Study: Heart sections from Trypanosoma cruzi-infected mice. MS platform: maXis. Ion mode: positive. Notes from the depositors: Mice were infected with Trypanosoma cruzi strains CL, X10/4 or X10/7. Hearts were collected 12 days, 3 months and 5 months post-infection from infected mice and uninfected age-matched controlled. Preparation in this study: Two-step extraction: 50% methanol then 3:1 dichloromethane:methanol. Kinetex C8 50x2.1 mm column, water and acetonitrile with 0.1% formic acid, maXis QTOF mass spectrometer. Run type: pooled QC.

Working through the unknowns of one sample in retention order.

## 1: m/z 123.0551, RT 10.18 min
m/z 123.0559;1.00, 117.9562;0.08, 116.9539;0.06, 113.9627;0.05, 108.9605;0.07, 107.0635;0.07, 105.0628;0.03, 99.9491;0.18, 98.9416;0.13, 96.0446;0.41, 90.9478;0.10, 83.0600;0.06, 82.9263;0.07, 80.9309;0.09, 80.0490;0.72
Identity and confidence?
C6H7N2O+; most likely C6H6N2O as [M+H]+. No structure assigned. Class: Pyridines and derivatives. A better scan would help confirm this. Confidence 0.87.
Fragment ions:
  80.0490 C5H6N+ loss of HNCO
  96.0446 C5H6NO+ loss of HCN
  123.0559 C6H7N2O+ precursor
Chance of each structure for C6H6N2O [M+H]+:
  0.30 Nicotinamide, NC(=O)c1cccnc1
  0.07 Isonicotinamide, NC(=O)c1ccncc1
  0.05 4H-pyrrolo[1,2-e][1,2,5]oxadiazine, C1=NOc2cccn2C1
  0.58 other

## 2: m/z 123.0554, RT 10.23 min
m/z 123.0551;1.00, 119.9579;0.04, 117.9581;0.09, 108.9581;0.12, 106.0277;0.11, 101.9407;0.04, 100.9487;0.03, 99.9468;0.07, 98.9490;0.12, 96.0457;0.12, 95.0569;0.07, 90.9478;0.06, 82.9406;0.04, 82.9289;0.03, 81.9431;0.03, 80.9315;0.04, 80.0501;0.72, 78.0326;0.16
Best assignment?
C6H7N2O+; most likely C6H6N2O as [M+H]+. No structure assigned.

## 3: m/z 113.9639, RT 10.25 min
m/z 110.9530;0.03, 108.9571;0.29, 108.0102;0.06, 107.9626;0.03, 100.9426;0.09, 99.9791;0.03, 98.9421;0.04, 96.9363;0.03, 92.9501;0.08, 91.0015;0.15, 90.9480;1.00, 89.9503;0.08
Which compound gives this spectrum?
Reads as inorganic or metal-containing ion. Confidence 0.80.
